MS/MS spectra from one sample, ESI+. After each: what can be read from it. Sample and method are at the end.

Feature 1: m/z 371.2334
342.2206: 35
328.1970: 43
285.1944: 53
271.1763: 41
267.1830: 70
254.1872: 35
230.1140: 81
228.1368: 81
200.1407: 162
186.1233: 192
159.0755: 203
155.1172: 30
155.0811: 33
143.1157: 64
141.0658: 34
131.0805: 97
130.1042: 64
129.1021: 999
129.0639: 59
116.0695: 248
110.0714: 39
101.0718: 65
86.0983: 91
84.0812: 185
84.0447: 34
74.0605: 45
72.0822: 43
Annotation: Low-mass fragments fit 101.0718 C4H9N2O+, 84.0812 C5H10N+. RT 3.4 min.

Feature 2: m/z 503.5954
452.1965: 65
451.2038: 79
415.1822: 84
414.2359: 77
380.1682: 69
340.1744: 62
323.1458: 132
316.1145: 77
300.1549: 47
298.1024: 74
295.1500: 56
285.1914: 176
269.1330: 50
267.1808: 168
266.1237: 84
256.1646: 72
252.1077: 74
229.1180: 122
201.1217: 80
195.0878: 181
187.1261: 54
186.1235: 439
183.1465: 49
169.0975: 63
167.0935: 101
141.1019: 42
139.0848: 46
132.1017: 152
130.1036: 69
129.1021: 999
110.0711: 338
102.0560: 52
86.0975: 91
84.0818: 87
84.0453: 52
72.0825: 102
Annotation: Low-mass fragments fit 110.0711 C5H8N3+, 84.0453 C4H6NO+. RT 3.4 min.

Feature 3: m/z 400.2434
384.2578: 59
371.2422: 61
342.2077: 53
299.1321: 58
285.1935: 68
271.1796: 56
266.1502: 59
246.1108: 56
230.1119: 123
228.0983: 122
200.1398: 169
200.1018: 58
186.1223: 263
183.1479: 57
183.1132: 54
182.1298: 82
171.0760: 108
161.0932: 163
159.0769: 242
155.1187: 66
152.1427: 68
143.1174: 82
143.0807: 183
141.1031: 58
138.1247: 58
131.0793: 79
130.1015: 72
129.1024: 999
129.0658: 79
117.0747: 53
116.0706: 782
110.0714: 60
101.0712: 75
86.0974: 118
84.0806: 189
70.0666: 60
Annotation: Low-mass fragments fit 171.0760 C7H11N2O3+, 155.1187 C8H15N2O+, 152.1427 C10H18N+, 143.0807 C6H11N2O2+, 141.1031 C7H13N2O+, 129.0658 C5H9N2O2+, 116.0706 C5H10NO2+, 101.0712 C4H9N2O+, 86.0974 C5H12N+, 84.0806 C5H10N+. RT 3.4 min.

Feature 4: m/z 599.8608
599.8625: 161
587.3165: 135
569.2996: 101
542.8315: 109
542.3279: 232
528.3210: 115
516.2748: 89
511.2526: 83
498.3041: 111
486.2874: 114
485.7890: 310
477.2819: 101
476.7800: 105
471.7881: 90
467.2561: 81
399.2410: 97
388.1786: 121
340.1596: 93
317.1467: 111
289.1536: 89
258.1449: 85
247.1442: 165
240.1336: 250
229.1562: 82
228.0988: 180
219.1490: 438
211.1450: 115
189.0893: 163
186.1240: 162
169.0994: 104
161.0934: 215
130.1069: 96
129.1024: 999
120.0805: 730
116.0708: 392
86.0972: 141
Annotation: Low-mass fragments fit 120.0805 C8H10N+, 116.0708 C5H10NO2+, 86.0972 C5H12N+. RT 3.4 min.

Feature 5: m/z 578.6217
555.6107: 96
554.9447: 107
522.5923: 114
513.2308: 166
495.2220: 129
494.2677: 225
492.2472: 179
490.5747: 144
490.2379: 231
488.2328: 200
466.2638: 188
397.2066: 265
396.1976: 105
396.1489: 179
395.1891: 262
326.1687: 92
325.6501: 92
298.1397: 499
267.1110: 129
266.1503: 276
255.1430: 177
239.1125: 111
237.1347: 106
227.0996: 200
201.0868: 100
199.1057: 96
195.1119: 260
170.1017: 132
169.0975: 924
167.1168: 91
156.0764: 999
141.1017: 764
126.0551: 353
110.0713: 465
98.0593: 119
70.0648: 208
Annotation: Low-mass fragments fit 156.0764 C6H10N3O2+, 70.0648 C4H8N+. RT 3.4 min.

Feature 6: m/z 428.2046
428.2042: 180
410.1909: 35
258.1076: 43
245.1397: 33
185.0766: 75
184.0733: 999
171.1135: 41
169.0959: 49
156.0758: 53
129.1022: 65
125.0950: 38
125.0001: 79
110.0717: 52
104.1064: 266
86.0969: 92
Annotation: Likely the lipid LPC 9:1;O2 (C17H34NO9P, [M+H]+). Confidence 0.75. RT 3.5 min.
Peaks: 86.0969 = C5H12N+; 104.1064 = C5H14NO+; 125.0001 = C2H6O4P+; 184.0733 = C5H15NO4P+; 428.2042 = C17H35NO9P+ (precursor)

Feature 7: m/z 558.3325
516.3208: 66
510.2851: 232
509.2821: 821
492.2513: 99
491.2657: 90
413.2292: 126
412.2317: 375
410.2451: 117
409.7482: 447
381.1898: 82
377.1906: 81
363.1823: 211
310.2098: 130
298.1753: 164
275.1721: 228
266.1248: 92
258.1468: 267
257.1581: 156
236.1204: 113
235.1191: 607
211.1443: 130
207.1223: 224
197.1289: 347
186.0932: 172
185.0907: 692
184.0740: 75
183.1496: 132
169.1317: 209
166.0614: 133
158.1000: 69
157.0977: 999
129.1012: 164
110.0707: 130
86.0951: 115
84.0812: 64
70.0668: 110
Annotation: Low-mass fragments fit 110.0707 C5H8N3+, 84.0812 C5H10N+. RT 3.5 min.

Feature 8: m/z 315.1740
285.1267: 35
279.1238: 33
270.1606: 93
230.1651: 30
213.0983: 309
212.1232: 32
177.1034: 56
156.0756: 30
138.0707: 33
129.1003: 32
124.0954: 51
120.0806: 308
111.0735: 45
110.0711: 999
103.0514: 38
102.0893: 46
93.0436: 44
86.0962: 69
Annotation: Low-mass fragments fit 120.0806 C8H10N+, 110.0711 C5H8N3+, 86.0962 C5H12N+. RT 3.5 min.

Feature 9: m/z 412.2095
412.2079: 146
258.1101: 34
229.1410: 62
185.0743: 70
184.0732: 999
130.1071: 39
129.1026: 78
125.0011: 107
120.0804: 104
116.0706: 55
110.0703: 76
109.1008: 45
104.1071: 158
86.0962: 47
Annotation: Tentatively the lipid LPC 9:1;O (C17H34NO8P, [M+H]+). Confidence 0.94. RT 3.5 min.
Peaks: 86.0962 = C5H12N+; 104.1071 = C5H14NO+; 109.1008 = C8H13+; 116.0706 = C5H10NO2+; 120.0804 = C8H10N+; 184.0732 = C5H15NO4P+; 412.2079 = C17H35NO8P+ (precursor)

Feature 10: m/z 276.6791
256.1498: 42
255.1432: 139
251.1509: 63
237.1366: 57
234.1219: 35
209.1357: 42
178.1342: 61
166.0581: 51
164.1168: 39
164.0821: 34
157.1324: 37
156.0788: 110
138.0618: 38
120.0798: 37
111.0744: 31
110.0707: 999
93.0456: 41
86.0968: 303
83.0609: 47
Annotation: Not annotated. RT 3.5 min.

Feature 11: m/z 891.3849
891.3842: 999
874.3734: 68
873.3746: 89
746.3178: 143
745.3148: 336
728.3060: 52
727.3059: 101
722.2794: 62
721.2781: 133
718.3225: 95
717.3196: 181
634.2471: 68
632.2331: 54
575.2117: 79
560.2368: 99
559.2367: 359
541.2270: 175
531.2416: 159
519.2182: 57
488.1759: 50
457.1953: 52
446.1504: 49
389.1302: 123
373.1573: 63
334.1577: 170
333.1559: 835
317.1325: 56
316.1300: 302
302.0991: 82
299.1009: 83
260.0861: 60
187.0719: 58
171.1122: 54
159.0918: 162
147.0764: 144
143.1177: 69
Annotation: Tentatively CC(C)CC(NC(=O)CN)C(=O)NC(CO)C(=O)NC(CC(=O)O)C(=O)NCC(=O)NC(CCC(=O)O)C(=O)NC(Cc1c[nH]c2ccccc12)C(=O)NC(CCC(N)=O)C(=O)O or a related isomer (C38H54N10O15, [M+H]+). Likely class: Polypeptides. Confidence 0.52. RT 3.5 min.
Peaks: 143.1177 = C7H15N2O+; 147.0764 = C5H11N2O3+; 159.0918 = C10H11N2+; 171.1122 = C8H15N2O2+; 299.1009 = C12H11N8O2+; 873.3746 = C38H53N10O14+ (loss of H2O); 891.3842 = C38H55N10O15+ (precursor)

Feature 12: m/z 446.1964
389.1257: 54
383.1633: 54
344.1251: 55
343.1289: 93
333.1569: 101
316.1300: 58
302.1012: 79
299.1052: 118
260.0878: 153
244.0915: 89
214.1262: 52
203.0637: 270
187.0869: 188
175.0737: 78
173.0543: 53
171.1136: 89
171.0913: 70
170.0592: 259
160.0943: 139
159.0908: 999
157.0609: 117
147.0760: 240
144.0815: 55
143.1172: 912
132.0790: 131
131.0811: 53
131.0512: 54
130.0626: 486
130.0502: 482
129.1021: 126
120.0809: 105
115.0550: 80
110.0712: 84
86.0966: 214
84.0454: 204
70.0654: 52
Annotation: Low-mass fragments fit 171.0913 C11H11N2+, 159.0908 C10H11N2+, 157.0609 C6H9N2O3+, 147.0760 C5H11N2O3+, 144.0815 C10H10N+, 131.0811 C5H11N2O2+, 130.0502 C5H8NO3+, 120.0809 C8H10N+, 115.0550 C9H7+, 110.0712 C5H8N3+, 86.0966 C5H12N+, 84.0454 C4H6NO+, 70.0654 C4H8N+. Tentative formulas, best first: C19H32N3O7S+ (93% of fragment height). RT 3.5 min.

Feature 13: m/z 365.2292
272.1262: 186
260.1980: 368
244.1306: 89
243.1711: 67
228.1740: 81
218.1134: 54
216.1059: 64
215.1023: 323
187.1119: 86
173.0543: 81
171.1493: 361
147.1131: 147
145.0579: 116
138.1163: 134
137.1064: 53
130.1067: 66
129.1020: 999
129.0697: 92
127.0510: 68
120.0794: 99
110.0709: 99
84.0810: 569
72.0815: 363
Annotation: Low-mass fragments fit 129.0697 C10H9+, 110.0709 C5H8N3+, 84.0810 C5H10N+, 72.0815 C4H10N+. RT 3.5 min.

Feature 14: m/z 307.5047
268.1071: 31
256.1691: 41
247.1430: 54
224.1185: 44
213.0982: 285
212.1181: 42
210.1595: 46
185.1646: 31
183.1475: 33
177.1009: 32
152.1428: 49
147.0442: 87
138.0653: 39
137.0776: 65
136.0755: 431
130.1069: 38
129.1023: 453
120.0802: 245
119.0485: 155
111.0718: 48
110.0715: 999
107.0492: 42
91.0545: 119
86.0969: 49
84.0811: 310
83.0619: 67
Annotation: Low-mass fragments fit 91.0545 C7H7+, 84.0811 C5H10N+. RT 3.6 min.

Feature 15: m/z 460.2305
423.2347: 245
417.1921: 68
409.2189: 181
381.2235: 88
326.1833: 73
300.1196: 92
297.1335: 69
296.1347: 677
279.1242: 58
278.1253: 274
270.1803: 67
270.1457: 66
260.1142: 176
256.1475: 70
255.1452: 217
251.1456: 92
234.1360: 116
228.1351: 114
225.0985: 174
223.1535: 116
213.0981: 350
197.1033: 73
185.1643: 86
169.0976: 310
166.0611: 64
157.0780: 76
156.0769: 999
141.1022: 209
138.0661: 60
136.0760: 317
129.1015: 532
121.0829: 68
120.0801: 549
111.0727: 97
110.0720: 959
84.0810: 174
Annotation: Low-mass fragments fit 138.0661 C6H8N3O+, 136.0760 C8H10NO+, 120.0801 C8H10N+, 84.0810 C5H10N+. RT 3.6 min.

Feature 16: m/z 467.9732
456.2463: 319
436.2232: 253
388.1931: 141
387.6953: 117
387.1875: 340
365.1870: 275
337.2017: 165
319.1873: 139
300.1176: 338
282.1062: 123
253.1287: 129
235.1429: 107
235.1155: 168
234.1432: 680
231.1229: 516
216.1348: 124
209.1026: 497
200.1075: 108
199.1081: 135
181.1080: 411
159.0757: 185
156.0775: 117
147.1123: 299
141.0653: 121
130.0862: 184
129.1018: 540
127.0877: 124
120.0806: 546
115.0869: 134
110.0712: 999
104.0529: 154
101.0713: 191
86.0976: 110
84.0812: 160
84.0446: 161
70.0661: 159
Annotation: Low-mass fragments fit 159.0757 C6H11N2O3+, 147.1123 C6H15N2O2+, 141.0653 C6H9N2O2+, 120.0806 C8H10N+, 115.0869 C5H11N2O+, 110.0712 C5H8N3+, 101.0713 C4H9N2O+, 84.0812 C5H10N+, 84.0446 C4H6NO+, 70.0661 C4H8N+. RT 3.6 min.

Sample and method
Source given for the study: food metagenome
MS platform: maXis
Extract: ethanol-water (19:1)
Strain: organic, Sun Fed Ranch
Material: ground meat
Method: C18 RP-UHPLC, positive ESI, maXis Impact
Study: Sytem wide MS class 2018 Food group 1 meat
